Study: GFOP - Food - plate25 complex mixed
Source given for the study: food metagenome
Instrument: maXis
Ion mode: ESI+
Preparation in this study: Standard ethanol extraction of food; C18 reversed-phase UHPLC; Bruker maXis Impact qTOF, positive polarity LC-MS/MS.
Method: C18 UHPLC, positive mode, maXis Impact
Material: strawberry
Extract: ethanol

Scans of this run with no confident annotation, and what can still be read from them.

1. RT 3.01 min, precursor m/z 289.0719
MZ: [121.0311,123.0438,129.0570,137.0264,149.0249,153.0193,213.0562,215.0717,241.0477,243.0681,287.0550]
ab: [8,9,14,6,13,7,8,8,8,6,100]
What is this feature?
C15H13O6+; most likely C15H12O6 as [M+H]+. No structure assigned.

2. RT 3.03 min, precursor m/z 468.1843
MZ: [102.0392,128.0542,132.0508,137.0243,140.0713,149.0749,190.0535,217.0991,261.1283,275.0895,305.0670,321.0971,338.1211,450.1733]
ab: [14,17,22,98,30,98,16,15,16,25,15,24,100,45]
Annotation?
C18H34N3O7S2+; most likely C18H33N3O7S2 as [M+H]+. No structure assigned. (p = 0.73).
Assigned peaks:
  m/z 128.0542 C6H10NS+
  m/z 137.0243 C7H5O3+
  m/z 140.0713 C7H10NO2+
  m/z 149.0749 C5H13N2OS+
  m/z 217.0991 C12H13N2O2+
  m/z 261.1283 C11H21N2O3S+
  m/z 305.0670 C16H17O2S2+ (C2H17N3O5 lost)
  m/z 321.0971 C12H21N2O4S2+ (C6H13NO3 lost)
  m/z 338.1211 C12H24N3O4S2+ (C6H10O3 lost)
  m/z 450.1733 C18H32N3O6S2+ (H2O lost)

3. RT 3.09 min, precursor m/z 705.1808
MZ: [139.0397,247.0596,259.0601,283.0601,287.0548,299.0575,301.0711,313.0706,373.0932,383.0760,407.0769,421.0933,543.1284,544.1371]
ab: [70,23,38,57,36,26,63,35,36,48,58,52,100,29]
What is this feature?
Composition C36H33O15+; not identified further. This scan alone may not settle the call. (p = 0.91).
Possible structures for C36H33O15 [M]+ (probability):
  OCC1OC(Oc2cc3c(O)cc(O)c(C4c5c(O)cc(O)cc5OC(c5ccc(O)cc5)C4O)c3[o+]c2-c2ccc(O)cc2)C(O)C(O)C1O: 0.30
  none of these: 0.70
Assigned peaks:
  m/z 139.0397 C7H7O3+
  m/z 259.0601 C14H11O5+
  m/z 283.0601 C16H11O5+
  m/z 287.0548 C15H11O6+
  m/z 299.0575 C16H11O6+
  m/z 301.0711 C16H13O6+
  m/z 313.0706 C17H13O6+
  m/z 373.0932 C19H17O8+
  m/z 383.0760 C20H15O8+
  m/z 407.0769 C22H15O8+
  m/z 421.0933 C23H17O8+
  m/z 543.1284 C30H23O10+ (C6H10O5 lost)
  m/z 544.1371 C30H24O10+•

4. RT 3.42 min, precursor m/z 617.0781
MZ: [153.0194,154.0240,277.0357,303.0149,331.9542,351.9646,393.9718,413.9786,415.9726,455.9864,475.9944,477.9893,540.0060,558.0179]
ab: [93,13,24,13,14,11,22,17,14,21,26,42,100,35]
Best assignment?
Tentative composition C27H21O17+. Some main peaks are unassigned, so the spectrum may be mixed.

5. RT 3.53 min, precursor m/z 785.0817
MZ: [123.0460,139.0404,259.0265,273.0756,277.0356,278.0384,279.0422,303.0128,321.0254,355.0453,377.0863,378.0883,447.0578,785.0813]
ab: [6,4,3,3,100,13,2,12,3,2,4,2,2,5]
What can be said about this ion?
C34H25O22+; most likely C34H24O22 as [M+H]+. No structure assigned. (p = 0.96).
Possible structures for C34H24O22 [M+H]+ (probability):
  Pedunculagin, O=C1OCC2OC(O)C3OC(=O)c4cc(O)c(O)c(O)c4-c4c(cc(O)c(O)c4O)C(=O)OC3C2OC(=O)c2cc(O)c(O)c(O)c2-c2c1cc(O)c(O)c2O: 0.30
  none of these: 0.70
Assigned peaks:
  m/z 139.0404 C7H7O3+
  m/z 277.0356 C13H9O7+
  m/z 785.0813 C34H25O22+ (precursor)

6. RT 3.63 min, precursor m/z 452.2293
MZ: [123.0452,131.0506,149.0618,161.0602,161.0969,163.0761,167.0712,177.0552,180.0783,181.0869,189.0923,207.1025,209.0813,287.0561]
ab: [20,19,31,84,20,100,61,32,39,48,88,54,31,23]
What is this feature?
C23H34NO8+; most likely C23H30O8 as [M+NH4]+. No structure assigned. (p = 0.70).
Assigned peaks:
  m/z 123.0452 C7H7O2+
  m/z 131.0506 C9H7O+
  m/z 161.0602 C10H9O2+
  m/z 161.0969 C11H13O+
  m/z 163.0761 C10H11O2+
  m/z 167.0712 C9H11O3+
  m/z 177.0552 C10H9O3+
  m/z 180.0783 C10H12O3+•
  m/z 181.0869 C10H13O3+
  m/z 189.0923 C12H13O2+
  m/z 207.1025 C12H15O3+
  m/z 209.0813 C11H13O4+

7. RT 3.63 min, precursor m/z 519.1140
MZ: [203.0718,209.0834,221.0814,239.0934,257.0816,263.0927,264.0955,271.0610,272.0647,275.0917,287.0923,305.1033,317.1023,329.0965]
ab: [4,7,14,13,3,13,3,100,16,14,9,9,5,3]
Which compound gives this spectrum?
Likely O=C(O)CC(=O)OCC1OC(Oc2cc(O)c3c(=O)cc(-c4ccc(O)cc4)oc3c2)C(O)C(O)C1O or a close isomer (C24H22O13, [M+H]+). (p = 0.76).
Possible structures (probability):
  O=C(O)CC(=O)OCC1OC(Oc2cc(O)c3c(=O)cc(-c4ccc(O)cc4)oc3c2)C(O)C(O)C1O as [M+H]+: 0.10
  Pelargonidin 3-O-(6-O-malonyl-glucoside), O=C(O)CC(=O)OCC1OC(Oc2cc3c(O)cc(O)cc3[o+]c2-c2ccc(O)cc2)C(O)C(O)C1O as [M]+: 0.09
  Malonylgenistin, O=C(O)CC(=O)OCC1OC(Oc2cc(O)c3c(=O)c(-c4ccc(O)cc4)coc3c2)C(O)C(O)C1O as [M+H]+: 0.05
  none of these: 0.76
Assigned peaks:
  m/z 203.0718 C12H11O3+
  m/z 209.0834 C11H13O4+
  m/z 221.0814 C12H13O4+
  m/z 239.0934 C12H15O5+
  m/z 263.0927 C14H15O5+
  m/z 271.0610 C15H11O5+
  m/z 275.0917 C15H15O5+
  m/z 287.0923 C16H15O5+
  m/z 305.1033 C16H17O6+
  m/z 317.1023 C17H17O6+

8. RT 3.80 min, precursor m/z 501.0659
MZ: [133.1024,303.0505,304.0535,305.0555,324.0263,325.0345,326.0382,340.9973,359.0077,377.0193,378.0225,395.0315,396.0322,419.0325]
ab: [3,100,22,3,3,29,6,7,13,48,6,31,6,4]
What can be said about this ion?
[M+Na]+ of C21H18O13; a weak lead is Quercetin-3-O-glucuronide, O=C(O)C1OC(Oc2c(-c3ccc(O)c(O)c3)oc3cc(O)cc(O)c3c2=O)C(O)C(O)C1O or something close to it. (p = 0.63).
Possible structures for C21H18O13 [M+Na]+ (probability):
  Quercetin-3-O-glucuronide, O=C(O)C1OC(Oc2c(-c3ccc(O)c(O)c3)oc3cc(O)cc(O)c3c2=O)C(O)C(O)C1O: 0.30
  Hypolaetin 8-glucuronide, O=C(O)C1OC(Oc2c(O)cc(O)c3c(=O)cc(-c4ccc(O)c(O)c4)oc23)C(O)C(O)C1O: 0.07
  O=C(O)C1OC(Oc2cc3oc(-c4ccc(O)c(O)c4)cc(=O)c3c(O)c2O)C(O)C(O)C1O: 0.05
  none of these: 0.58
Assigned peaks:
  m/z 325.0345 C15H10NaO7+ (C6H8O6 lost)
